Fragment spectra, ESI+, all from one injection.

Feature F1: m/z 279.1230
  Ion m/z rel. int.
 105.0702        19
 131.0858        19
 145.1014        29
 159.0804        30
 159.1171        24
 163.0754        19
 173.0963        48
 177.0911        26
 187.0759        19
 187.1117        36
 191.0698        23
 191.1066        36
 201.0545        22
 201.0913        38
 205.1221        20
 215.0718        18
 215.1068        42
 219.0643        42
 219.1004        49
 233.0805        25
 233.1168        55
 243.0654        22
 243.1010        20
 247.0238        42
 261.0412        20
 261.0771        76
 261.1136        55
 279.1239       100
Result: Composition C15H19O5+; not identified further. RT = 210 s.
Annotated peaks: 105.0702 C8H9+; 131.0858 C10H11+; 145.1014 C11H13+; 159.0804 C11H11O+; 159.1171 C12H15+; 163.0754 C10H11O2+; 173.0963 C12H13O+; 177.0911 C11H13O2+; 187.0759 C12H11O2+ (loss of C3H8O3); 187.1117 C13H15O+ (loss of C2H4O4); 191.0698 C11H11O3+ (loss of C4H8O2); 191.1066 C12H15O2+ (loss of C3H4O3); 201.0545 C12H9O3+ (loss of C3H10O2); 201.0913 C13H13O2+ (loss of C2H6O3); 205.1221 C13H17O2+ (loss of C2H2O3); 215.0718 C13H11O3+ (loss of C2H8O2); 215.1068 C14H15O2+ (loss of CH2O2 + H2O); 233.0805 C13H13O4+ (loss of C2H6O); 233.1168 C14H17O3+ (loss of CH2O2); 243.1010 C15H15O3+ (loss of 2 H2O); 261.1136 C15H17O4+ (loss of H2O); 279.1239 C15H19O5+ (precursor)

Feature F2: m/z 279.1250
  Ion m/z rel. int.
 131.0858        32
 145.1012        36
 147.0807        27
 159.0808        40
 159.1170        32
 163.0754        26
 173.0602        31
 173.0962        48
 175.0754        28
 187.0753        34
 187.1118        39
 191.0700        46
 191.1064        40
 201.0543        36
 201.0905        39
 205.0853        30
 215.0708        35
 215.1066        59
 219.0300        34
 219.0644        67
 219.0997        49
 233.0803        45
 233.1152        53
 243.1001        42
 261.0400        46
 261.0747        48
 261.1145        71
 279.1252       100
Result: Reads as metal adduct ion. RT = 196 s

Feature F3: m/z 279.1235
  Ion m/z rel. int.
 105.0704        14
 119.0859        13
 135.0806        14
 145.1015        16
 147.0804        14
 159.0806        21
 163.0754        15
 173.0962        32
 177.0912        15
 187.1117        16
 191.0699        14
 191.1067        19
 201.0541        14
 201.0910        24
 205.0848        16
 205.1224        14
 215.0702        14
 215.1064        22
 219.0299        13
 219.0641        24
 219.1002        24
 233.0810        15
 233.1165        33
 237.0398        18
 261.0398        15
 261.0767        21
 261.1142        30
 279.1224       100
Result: Composition C15H19O5+; not identified further. RT = 204 s.
Annotated peaks: 105.0704 C8H9+; 119.0859 C9H11+; 135.0806 C9H11O+; 145.1015 C11H13+; 147.0804 C10H11O+; 159.0806 C11H11O+; 163.0754 C10H11O2+; 173.0962 C12H13O+; 177.0912 C11H13O2+; 187.1117 C13H15O+ (loss of C2H4O4); 191.0699 C11H11O3+ (loss of C4H8O2); 191.1067 C12H15O2+ (loss of C3H4O3); 201.0541 C12H9O3+ (loss of C3H10O2); 201.0910 C13H13O2+ (loss of C2H6O3); 205.1224 C13H17O2+ (loss of C2H2O3); 215.0702 C13H11O3+ (loss of C2H8O2); 215.1064 C14H15O2+ (loss of CH2O2 + H2O); 233.0810 C13H13O4+ (loss of C2H6O); 261.1142 C15H17O4+ (loss of H2O); 279.1224 C15H19O5+ (precursor)

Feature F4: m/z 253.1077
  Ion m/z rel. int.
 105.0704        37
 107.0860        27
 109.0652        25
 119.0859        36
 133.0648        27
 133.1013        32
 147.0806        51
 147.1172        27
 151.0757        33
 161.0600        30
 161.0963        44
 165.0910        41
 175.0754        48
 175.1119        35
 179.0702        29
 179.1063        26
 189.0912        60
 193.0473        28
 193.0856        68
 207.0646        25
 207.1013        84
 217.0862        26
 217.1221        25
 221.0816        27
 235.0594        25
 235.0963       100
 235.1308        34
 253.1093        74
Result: C13H17O5+; most likely C13H16O5 as [M+H]+. No structure assigned. RT = 198 s.
Annotated peaks: 105.0704 C8H9+; 107.0860 C8H11+; 109.0652 C7H9O+; 119.0859 C9H11+; 133.0648 C9H9O+; 133.1013 C10H13+; 147.0806 C10H11O+; 147.1172 C11H15+; 151.0757 C9H11O2+; 161.0600 C10H9O2+ (loss of C3H8O3); 161.0963 C11H13O+ (loss of C2H4O4); 165.0910 C10H13O2+ (loss of C3H4O3); 175.0754 C11H11O2+ (loss of C2H6O3); 175.1119 C12H15O+ (loss of CH2O4); 179.0702 C10H11O3+ (loss of C3H6O2); 179.1063 C11H15O2+ (loss of C2H2O3); 189.0912 C12H13O2+ (loss of CH2O2 + H2O); 193.0856 C11H13O3+ (loss of C2H4O2); 207.0646 C11H11O4+ (loss of C2H6O); 207.1013 C12H15O3+ (loss of CH2O2); 217.0862 C13H13O3+ (loss of 2 H2O); 221.0816 C12H13O4+ (loss of CH4O); 235.0963 C13H15O4+ (loss of H2O); 253.1093 C13H17O5+ (precursor)

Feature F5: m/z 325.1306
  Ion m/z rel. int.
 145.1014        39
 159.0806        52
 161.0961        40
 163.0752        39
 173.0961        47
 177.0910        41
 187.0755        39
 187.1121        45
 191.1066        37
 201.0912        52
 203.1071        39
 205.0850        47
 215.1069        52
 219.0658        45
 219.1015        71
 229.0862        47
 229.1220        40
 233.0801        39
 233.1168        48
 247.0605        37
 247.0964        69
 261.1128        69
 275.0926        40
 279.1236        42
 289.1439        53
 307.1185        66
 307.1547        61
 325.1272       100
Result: C16H21O7+; most likely C16H20O7 as [M+H]+. No structure assigned. RT = 213 s.
Annotated peaks: 145.1014 C11H13+; 159.0806 C11H11O+; 161.0961 C11H13O+; 163.0752 C10H11O2+; 173.0961 C12H13O+; 177.0910 C11H13O2+; 187.0755 C12H11O2+; 187.1121 C13H15O+; 191.1066 C12H15O2+; 201.0912 C13H13O2+; 203.1071 C13H15O2+; 215.1069 C14H15O2+; 219.0658 C12H11O4+; 219.1015 C13H15O3+; 229.0862 C14H13O3+ (loss of C2H8O4); 229.1220 C15H17O2+ (loss of CH4O5); 233.1168 C14H17O3+ (loss of C2H4O4); 247.0605 C13H11O5+ (loss of C3H10O2); 247.0964 C14H15O4+ (loss of C2H6O3); 261.1128 C15H17O4+ (loss of CH2O2 + H2O); 275.0926 C15H15O5+ (loss of CH6O2); 279.1236 C15H19O5+ (loss of CH2O2); 307.1185 C16H19O6+ (loss of H2O); 325.1272 C16H21O7+ (precursor)

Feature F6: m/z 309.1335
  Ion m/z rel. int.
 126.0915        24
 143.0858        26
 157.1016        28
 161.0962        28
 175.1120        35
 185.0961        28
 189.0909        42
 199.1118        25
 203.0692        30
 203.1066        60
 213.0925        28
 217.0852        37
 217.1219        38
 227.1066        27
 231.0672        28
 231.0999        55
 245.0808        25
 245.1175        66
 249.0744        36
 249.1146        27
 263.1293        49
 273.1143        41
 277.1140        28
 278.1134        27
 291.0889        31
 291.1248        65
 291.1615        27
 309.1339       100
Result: C16H21O6+; most likely C16H20O6 as [M+H]+. No structure assigned. RT = 206 s.
Annotated peaks: 143.0858 C11H11+; 157.1016 C12H13+; 161.0962 C11H13O+; 175.1120 C12H15O+; 185.0961 C13H13O+; 189.0909 C12H13O2+; 199.1118 C14H15O+; 203.1066 C13H15O2+; 213.0925 C14H13O2+ (loss of C2H8O4); 217.1219 C14H17O2+ (loss of C2H4O4); 227.1066 C15H15O2+ (loss of CH6O4); 231.0672 C13H11O4+ (loss of C3H10O2); 245.0808 C14H13O4+ (loss of C2H8O2); 245.1175 C15H17O3+ (loss of CH2O2 + H2O); 249.1146 C14H17O4+ (loss of C2H4O2); 263.1293 C15H19O4+ (loss of CH2O2); 273.1143 C16H17O4+ (loss of 2 H2O); 291.1248 C16H19O5+ (loss of H2O); 309.1339 C16H21O6+ (precursor)

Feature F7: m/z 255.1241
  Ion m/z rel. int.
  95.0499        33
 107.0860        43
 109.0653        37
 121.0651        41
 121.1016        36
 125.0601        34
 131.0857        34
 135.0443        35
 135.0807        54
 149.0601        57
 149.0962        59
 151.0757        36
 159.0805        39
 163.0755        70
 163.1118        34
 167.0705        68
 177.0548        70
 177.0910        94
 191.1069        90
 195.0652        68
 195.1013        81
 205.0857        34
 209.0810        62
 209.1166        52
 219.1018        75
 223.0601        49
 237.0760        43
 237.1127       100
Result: C13H19O5+; most likely C13H18O5 as [M+H]+. No structure assigned. RT = 194 s.
Annotated peaks: 95.0499 C6H7O+; 107.0860 C8H11+; 109.0653 C7H9O+; 121.0651 C8H9O+; 121.1016 C9H13+; 125.0601 C7H9O2+; 131.0857 C10H11+; 135.0443 C8H7O2+; 135.0807 C9H11O+; 149.0601 C9H9O2+; 149.0962 C10H13O+; 151.0757 C9H11O2+; 159.0805 C11H11O+ (loss of C2H8O4); 163.0755 C10H11O2+ (loss of C3H8O3); 163.1118 C11H15O+ (loss of C2H4O4); 167.0705 C9H11O3+ (loss of C4H8O2); 177.0548 C10H9O3+ (loss of C3H10O2); 177.0910 C11H13O2+ (loss of C2H6O3); 191.1069 C12H15O2+ (loss of CH2O2 + H2O); 195.0652 C10H11O4+ (loss of C3H8O); 195.1013 C11H15O3+ (loss of C2H4O2); 205.0857 C12H13O3+ (loss of CH6O2); 209.0810 C11H13O4+ (loss of C2H6O); 209.1166 C12H17O3+ (loss of CH2O2); 219.1018 C13H15O3+ (loss of 2 H2O); 237.1127 C13H17O4+ (loss of H2O)

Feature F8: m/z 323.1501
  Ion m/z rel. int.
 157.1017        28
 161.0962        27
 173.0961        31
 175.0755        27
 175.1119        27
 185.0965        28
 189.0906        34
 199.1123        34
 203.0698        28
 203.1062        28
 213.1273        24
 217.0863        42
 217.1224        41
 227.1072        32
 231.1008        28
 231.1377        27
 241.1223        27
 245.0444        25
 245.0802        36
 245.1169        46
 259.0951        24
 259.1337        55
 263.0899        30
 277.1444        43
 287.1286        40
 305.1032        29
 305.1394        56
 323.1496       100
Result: C17H23O6+; most likely C17H22O6 as [M+H]+. No structure assigned. RT = 213 s.
Annotated peaks: 157.1017 C12H13+; 161.0962 C11H13O+; 173.0961 C12H13O+; 175.0755 C11H11O2+; 175.1119 C12H15O+; 185.0965 C13H13O+; 189.0906 C12H13O2+; 199.1123 C14H15O+; 203.0698 C12H11O3+; 203.1062 C13H15O2+; 213.1273 C15H17O+; 217.0863 C13H13O3+; 217.1224 C14H17O2+; 227.1072 C15H15O2+ (loss of C2H8O4); 231.1377 C15H19O2+ (loss of C2H4O4); 241.1223 C16H17O2+ (loss of CH6O4); 245.0802 C14H13O4+ (loss of C3H10O2); 245.1169 C15H17O3+ (loss of C2H6O3); 259.1337 C16H19O3+ (loss of CH2O2 + H2O); 277.1444 C16H21O4+ (loss of CH2O2); 287.1286 C17H19O4+ (loss of 2 H2O); 305.1394 C17H21O5+ (loss of H2O); 323.1496 C17H23O6+ (precursor)

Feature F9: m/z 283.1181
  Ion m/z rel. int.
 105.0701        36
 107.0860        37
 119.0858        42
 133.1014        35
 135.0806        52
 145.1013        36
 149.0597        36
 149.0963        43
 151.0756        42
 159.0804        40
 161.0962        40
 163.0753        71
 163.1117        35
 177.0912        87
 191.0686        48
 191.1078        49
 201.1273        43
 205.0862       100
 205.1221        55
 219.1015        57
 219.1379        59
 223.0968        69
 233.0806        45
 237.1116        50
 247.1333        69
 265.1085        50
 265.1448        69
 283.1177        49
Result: Tentatively CC1CCC2C(=O)C(=O)OC3OC4(C)CCC1C32OO4 or a related isomer (C14H18O6, [M+H]+). RT = 215 s.
Possible structures for C14H18O6 [M+H]+ (probability): CC1CCC2C(=O)C(=O)OC3OC4(C)CCC1C32OO4 0.21; other 0.79
Annotated peaks: 105.0701 C8H9+; 107.0860 C8H11+; 119.0858 C9H11+; 133.1014 C10H13+; 135.0806 C9H11O+; 145.1013 C11H13+; 149.0597 C9H9O2+; 149.0963 C10H13O+; 151.0756 C9H11O2+; 159.0804 C11H11O+; 161.0962 C11H13O+; 163.0753 C10H11O2+; 163.1117 C11H15O+; 177.0912 C11H13O2+; 191.1078 C12H15O2+ (loss of C2H4O4); 205.0862 C12H13O3+ (loss of C2H6O3); 205.1221 C13H17O2+ (loss of CH2O4); 219.1015 C13H15O3+ (loss of CH2O2 + H2O); 223.0968 C12H15O4+ (loss of C2H4O2); 233.0806 C13H13O4+ (loss of CH6O2); 237.1116 C13H17O4+ (loss of CH2O2); 265.1085 C14H17O5+ (loss of H2O); 283.1177 C14H19O6+ (precursor)

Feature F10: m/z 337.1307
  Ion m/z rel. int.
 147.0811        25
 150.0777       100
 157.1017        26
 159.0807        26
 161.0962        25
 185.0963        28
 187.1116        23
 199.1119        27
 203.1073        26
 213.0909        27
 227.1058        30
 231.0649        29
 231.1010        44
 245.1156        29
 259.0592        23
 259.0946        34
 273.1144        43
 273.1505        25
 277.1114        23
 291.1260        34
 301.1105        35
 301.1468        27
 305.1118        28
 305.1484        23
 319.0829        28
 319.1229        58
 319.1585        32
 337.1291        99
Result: Composition C17H21O7+; not identified further. A better scan would help confirm this. RT = 197 s.
Annotated peaks: 147.0811 C10H11O+; 157.1017 C12H13+; 159.0807 C11H11O+; 161.0962 C11H13O+; 185.0963 C13H13O+; 187.1116 C13H15O+; 199.1119 C14H15O+; 203.1073 C13H15O2+; 213.0909 C14H13O2+; 231.0649 C13H11O4+; 231.1010 C14H15O3+; 273.1144 C16H17O4+ (loss of CH2O2 + H2O); 337.1291 C17H21O7+ (precursor)

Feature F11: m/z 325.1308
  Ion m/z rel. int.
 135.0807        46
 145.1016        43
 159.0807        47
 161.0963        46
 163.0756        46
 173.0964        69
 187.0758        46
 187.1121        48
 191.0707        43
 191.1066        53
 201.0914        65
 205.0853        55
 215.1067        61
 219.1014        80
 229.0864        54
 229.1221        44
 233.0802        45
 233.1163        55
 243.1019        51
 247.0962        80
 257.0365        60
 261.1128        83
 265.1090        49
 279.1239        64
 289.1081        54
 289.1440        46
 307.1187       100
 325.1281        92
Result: C16H21O7+; most likely C16H20O7 as [M+H]+. No structure assigned. RT = 206 s.
Annotated peaks: 135.0807 C9H11O+; 145.1016 C11H13+; 159.0807 C11H11O+; 161.0963 C11H13O+; 163.0756 C10H11O2+; 173.0964 C12H13O+; 187.0758 C12H11O2+; 187.1121 C13H15O+; 191.0707 C11H11O3+; 191.1066 C12H15O2+; 201.0914 C13H13O2+; 215.1067 C14H15O2+; 219.1014 C13H15O3+; 229.0864 C14H13O3+ (loss of C2H8O4); 229.1221 C15H17O2+ (loss of CH4O5); 233.0802 C13H13O4+ (loss of C3H8O3); 243.1019 C15H15O3+ (loss of CH6O4); 247.0962 C14H15O4+ (loss of C2H6O3); 261.1128 C15H17O4+ (loss of CH2O2 + H2O); 265.1090 C14H17O5+ (loss of C2H4O2); 279.1239 C15H19O5+ (loss of CH2O2); 289.1081 C16H17O5+ (loss of 2 H2O); 307.1187 C16H19O6+ (loss of H2O); 325.1281 C16H21O7+ (precursor)

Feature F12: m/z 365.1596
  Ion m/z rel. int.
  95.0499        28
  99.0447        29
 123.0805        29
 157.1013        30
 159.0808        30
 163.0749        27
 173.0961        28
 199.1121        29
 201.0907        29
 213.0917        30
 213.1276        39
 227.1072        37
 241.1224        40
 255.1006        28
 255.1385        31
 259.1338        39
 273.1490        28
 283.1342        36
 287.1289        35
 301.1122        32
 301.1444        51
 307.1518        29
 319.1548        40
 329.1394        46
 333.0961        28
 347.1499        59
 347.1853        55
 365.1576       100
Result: C19H25O7+; most likely C19H24O7 as [M+H]+. No structure assigned. RT = 221 s.
Annotated peaks: 95.0499 C6H7O+; 99.0447 C5H7O2+; 123.0805 C8H11O+; 157.1013 C12H13+; 159.0808 C11H11O+; 173.0961 C12H13O+; 199.1121 C14H15O+; 201.0907 C13H13O2+; 213.0917 C14H13O2+; 213.1276 C15H17O+; 227.1072 C15H15O2+; 241.1224 C16H17O2+; 255.1385 C17H19O2+; 259.1338 C16H19O3+; 273.1490 C17H21O3+ (loss of C2H4O4); 283.1342 C18H19O3+ (loss of CH6O4); 287.1289 C17H19O4+ (loss of C2H6O3); 301.1444 C18H21O4+ (loss of CH2O2 + H2O); 319.1548 C18H23O5+ (loss of CH2O2); 329.1394 C19H21O5+ (loss of 2 H2O); 347.1499 C19H23O6+ (loss of H2O); 365.1576 C19H25O7+ (precursor)

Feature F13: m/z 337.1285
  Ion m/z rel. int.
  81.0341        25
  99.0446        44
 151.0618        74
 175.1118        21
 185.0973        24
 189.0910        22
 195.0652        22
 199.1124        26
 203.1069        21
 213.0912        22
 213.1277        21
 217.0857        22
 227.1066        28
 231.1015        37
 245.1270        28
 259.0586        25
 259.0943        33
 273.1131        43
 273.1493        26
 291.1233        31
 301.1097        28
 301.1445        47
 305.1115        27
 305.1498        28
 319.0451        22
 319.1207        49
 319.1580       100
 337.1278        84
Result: Composition C17H21O7+; not identified further. A better scan would help confirm this. RT = 203 s.
Annotated peaks: 81.0341 C5H5O+; 99.0446 C5H7O2+; 151.0618 C5H11O5+; 175.1118 C12H15O+; 185.0973 C13H13O+; 189.0910 C12H13O2+; 195.0652 C10H11O4+; 199.1124 C14H15O+; 203.1069 C13H15O2+; 213.0912 C14H13O2+; 213.1277 C15H17O+; 217.0857 C13H13O3+; 227.1066 C15H15O2+; 231.1015 C14H15O3+; 273.1131 C16H17O4+ (loss of CH2O2 + H2O); 291.1233 C16H19O5+ (loss of CH2O2); 301.1097 C17H17O5+ (loss of 2 H2O); 319.1207 C17H19O6+ (loss of H2O); 337.1278 C17H21O7+ (precursor)

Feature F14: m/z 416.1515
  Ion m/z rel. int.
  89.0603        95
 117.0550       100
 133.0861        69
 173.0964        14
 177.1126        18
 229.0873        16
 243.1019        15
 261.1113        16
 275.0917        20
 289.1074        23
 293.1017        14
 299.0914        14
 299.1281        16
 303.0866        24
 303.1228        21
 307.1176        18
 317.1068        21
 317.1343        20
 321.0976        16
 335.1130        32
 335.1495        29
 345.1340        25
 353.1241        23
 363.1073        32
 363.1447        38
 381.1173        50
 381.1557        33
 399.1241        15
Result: C18H26NO10+; most likely C18H22O10 as [M+NH4]+. No structure assigned. RT = 196 s.
Annotated peaks: 89.0603 C4H9O2+; 117.0550 C5H9O3+; 133.0861 C6H13O3+; 173.0964 C12H13O+; 177.1126 C8H17O4+; 243.1019 C15H15O3+; 275.0917 C15H15O5+; 289.1074 C16H17O5+; 293.1017 C15H17O6+; 299.0914 C17H15O5+; 303.0866 C16H15O6+; 303.1228 C17H19O5+; 307.1176 C16H19O6+; 321.0976 C16H17O7+ (loss of C2H9NO3); 335.1130 C17H19O7+ (loss of CH7NO3); 353.1241 C17H21O8+ (loss of CH5NO2); 363.1073 C18H19O8+ (loss of 2 H2O + NH3); 381.1173 C18H21O9+ (loss of H2O + NH3)

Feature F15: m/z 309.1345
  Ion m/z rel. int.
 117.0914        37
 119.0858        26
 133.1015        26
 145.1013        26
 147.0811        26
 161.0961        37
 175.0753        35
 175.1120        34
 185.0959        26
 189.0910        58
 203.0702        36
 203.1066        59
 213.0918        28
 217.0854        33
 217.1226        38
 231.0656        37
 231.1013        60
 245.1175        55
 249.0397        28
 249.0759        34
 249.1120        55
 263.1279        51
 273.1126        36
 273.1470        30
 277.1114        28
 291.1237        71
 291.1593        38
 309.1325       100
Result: C16H21O6+; most likely C16H20O6 as [M+H]+. No structure assigned. RT = 218 s.
Annotated peaks: 117.0914 C6H13O2+; 119.0858 C9H11+; 133.1015 C10H13+; 145.1013 C11H13+; 147.0811 C10H11O+; 161.0961 C11H13O+; 175.0753 C11H11O2+; 175.1120 C12H15O+; 185.0959 C13H13O+; 189.0910 C12H13O2+; 203.0702 C12H11O3+; 203.1066 C13H15O2+; 213.0918 C14H13O2+ (loss of C2H8O4); 217.0854 C13H13O3+ (loss of C3H8O3); 217.1226 C14H17O2+ (loss of C2H4O4); 231.0656 C13H11O4+ (loss of C3H10O2); 231.1013 C14H15O3+ (loss of C2H6O3); 245.1175 C15H17O3+ (loss of CH2O2 + H2O); 249.0759 C13H13O5+ (loss of C3H8O); 249.1120 C14H17O4+ (loss of C2H4O2); 263.1279 C15H19O4+ (loss of CH2O2); 273.1126 C16H17O4+ (loss of 2 H2O); 291.1237 C16H19O5+ (loss of H2O); 309.1325 C16H21O6+ (precursor)

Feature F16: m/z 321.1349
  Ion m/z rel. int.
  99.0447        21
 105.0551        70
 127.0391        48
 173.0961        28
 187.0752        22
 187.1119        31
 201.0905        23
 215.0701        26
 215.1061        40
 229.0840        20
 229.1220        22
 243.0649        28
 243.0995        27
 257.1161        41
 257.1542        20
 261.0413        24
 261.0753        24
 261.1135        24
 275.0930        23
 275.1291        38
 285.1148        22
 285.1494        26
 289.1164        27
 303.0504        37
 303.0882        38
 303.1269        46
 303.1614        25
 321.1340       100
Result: Ion formula probably C17H21O6+. RT = 208 s.
Annotated peaks: 99.0447 C5H7O2+; 105.0551 C4H9O3+; 127.0391 C6H7O3+; 173.0961 C12H13O+; 187.0752 C12H11O2+; 187.1119 C13H15O+; 201.0905 C13H13O2+; 215.0701 C13H11O3+; 215.1061 C14H15O2+; 229.1220 C15H17O2+ (loss of C2H4O4); 243.0649 C14H11O4+ (loss of C3H10O2); 261.0753 C14H13O5+ (loss of C3H8O); 261.1135 C15H17O4+ (loss of C2H4O2); 275.0930 C15H15O5+ (loss of C2H6O); 275.1291 C16H19O4+ (loss of CH2O2); 285.1148 C17H17O4+ (loss of 2 H2O); 321.1340 C17H21O6+ (precursor)

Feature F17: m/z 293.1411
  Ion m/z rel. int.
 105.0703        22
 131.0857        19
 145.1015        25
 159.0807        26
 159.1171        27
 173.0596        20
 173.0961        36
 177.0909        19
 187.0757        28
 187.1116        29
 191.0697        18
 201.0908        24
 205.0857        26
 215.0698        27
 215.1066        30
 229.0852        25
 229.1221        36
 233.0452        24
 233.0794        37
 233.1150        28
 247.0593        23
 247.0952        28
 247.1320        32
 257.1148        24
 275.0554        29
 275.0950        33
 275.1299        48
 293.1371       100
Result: Reads as metal adduct ion. RT = 205 s

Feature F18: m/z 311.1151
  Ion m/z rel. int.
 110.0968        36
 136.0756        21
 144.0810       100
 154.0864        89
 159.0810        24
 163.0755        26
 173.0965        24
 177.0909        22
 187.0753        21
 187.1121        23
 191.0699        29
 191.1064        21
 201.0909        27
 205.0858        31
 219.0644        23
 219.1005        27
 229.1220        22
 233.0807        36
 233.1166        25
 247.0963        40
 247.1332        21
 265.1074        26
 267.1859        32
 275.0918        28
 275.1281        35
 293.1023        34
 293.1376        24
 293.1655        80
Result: Ion formula probably C15H19O7+. This ion alone may not settle the call. RT = 194 s.
Annotated peaks: 159.0810 C11H11O+; 163.0755 C10H11O2+; 173.0965 C12H13O+; 177.0909 C11H13O2+; 187.0753 C12H11O2+; 187.1121 C13H15O+; 191.0699 C11H11O3+; 191.1064 C12H15O2+; 201.0909 C13H13O2+; 205.0858 C12H13O3+; 233.0807 C13H13O4+ (loss of C2H6O3); 233.1166 C14H17O3+ (loss of CH2O4); 247.0963 C14H15O4+ (loss of CH2O2 + H2O); 265.1074 C14H17O5+ (loss of CH2O2); 275.0918 C15H15O5+ (loss of 2 H2O); 293.1023 C15H17O6+ (loss of H2O)

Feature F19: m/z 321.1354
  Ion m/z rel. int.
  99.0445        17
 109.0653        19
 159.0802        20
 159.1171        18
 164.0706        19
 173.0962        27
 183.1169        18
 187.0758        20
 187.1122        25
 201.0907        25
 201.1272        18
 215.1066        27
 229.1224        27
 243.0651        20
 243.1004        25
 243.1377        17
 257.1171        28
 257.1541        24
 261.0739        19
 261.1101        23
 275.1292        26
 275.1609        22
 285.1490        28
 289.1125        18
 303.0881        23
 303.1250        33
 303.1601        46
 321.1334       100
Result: C17H21O6+; most likely C17H20O6 as [M+H]+. No structure assigned. RT = 221 s.
Annotated peaks: 99.0445 C5H7O2+; 109.0653 C7H9O+; 159.0802 C11H11O+; 159.1171 C12H15+; 173.0962 C12H13O+; 183.1169 C14H15+; 187.0758 C12H11O2+; 187.1122 C13H15O+; 201.0907 C13H13O2+; 201.1272 C14H17O+; 215.1066 C14H15O2+; 229.1224 C15H17O2+ (loss of C2H4O4); 243.0651 C14H11O4+ (loss of C3H10O2); 243.1377 C16H19O2+ (loss of CH2O4); 257.1171 C16H17O3+ (loss of CH2O2 + H2O); 275.1292 C16H19O4+ (loss of CH2O2); 303.1250 C17H19O5+ (loss of H2O); 321.1334 C17H21O6+ (precursor)

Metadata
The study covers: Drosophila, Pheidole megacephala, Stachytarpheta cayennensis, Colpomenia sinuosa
Acquired on: Q Exactive
Sample metadata: material: seawater dissolved organic matter; method: C18 reverse phase, positive mode, Q Exactive; extract: methanol (100%); latitude and longitude as deposited: 21.64 N, 158.06 W
Dataset: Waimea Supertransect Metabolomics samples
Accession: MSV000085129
